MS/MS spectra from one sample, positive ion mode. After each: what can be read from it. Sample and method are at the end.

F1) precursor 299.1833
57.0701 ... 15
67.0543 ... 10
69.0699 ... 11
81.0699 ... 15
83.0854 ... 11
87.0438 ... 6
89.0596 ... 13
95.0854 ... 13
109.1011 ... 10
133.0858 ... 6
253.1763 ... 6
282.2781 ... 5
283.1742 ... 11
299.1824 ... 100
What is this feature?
Best ion formula, uncertain: C14H28NaO5+. This ion alone may not settle the call. (p = 0.71). tR 6.0 min.
Assigned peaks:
299.1824 precursor
253.1763 C13H26NaO3+ (loss of CH2O2)
133.0858 C6H13O3+
109.1011 C8H13+
95.0854 C7H11+
89.0596 C4H9O2+
87.0438 C4H7O2+
83.0854 C6H11+
81.0699 C6H9+
69.0699 C5H9+
67.0543 C5H7+
57.0701 C4H9+

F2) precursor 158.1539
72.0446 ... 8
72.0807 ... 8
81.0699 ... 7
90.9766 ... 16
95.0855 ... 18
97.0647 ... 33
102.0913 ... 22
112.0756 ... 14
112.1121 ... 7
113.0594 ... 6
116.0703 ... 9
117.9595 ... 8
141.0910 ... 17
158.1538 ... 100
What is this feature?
Likely formula C9H19NO ([M+H]+, ion C9H20NO+). tR 6.1 min.

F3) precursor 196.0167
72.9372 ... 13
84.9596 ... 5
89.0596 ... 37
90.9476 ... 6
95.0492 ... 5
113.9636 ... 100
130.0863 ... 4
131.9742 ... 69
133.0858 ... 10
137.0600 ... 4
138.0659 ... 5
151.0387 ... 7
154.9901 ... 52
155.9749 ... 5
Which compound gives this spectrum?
Probably not a sample metabolite as such: iron adduct ion, FeC6H10N3O+. (p = 0.73). tR 6.2 min.

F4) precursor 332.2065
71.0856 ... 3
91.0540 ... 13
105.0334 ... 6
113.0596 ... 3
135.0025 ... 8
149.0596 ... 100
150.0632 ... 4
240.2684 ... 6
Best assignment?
Best ion formula, uncertain: C16H30NO6+. This spectrum alone may not be enough to confirm it. (p = 0.78). tR 6.1 min.
Assigned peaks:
149.0596 C9H9O2+
105.0334 C7H5O+
91.0540 C7H7+

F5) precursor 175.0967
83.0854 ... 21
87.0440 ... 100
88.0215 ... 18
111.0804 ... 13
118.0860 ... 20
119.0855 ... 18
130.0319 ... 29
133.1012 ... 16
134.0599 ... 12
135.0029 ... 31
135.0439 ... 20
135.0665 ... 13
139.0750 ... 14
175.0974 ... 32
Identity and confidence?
Likely formula C8H14O4 ([M+H]+, ion C8H15O4+). tR 6.1 min.

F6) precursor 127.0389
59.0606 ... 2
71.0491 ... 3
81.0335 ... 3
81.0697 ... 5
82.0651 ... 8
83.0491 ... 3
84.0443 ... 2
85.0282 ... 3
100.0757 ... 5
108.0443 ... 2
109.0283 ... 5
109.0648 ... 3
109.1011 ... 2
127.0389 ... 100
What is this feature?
Ion formula C6H7O3+; adduct and structure open. tR 6.1 min.

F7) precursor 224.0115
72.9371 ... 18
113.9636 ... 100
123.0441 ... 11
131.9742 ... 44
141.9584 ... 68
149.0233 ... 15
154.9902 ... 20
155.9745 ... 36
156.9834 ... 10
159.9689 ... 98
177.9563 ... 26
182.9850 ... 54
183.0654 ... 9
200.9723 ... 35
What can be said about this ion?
Probably not a sample metabolite as such: iron adduct ion, FeC7H10N3O2+. (p = 0.86). tR 6.1 min.

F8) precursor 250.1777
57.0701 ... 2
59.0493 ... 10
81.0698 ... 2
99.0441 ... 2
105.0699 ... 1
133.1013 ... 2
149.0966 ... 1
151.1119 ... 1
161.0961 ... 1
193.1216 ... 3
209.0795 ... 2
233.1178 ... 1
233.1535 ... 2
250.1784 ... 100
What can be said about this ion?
Tentatively 13-aminotridec-8-enoic acid, NCCCCC=CCCCCCCC(=O)O or a related isomer (C13H25NO2, [M+Na]+). Likely class: Fatty Acyls. This ion alone may not settle the call. (p = 0.62). tR 6.1 min.
Assigned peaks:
250.1784 precursor
151.1119 C10H15O+ (loss of C3H10NNaO)
149.0966 C10H13O+
133.1013 C10H13+
105.0699 C8H9+
99.0441 C5H7O2+
81.0698 C6H9+
59.0493 C3H7O+
57.0701 C4H9+

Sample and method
Instrument: Q Exactive
Run type: standard
Method: C18 positive ESI Q Exactive Plus
Study: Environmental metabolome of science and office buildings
Keywords: built environment
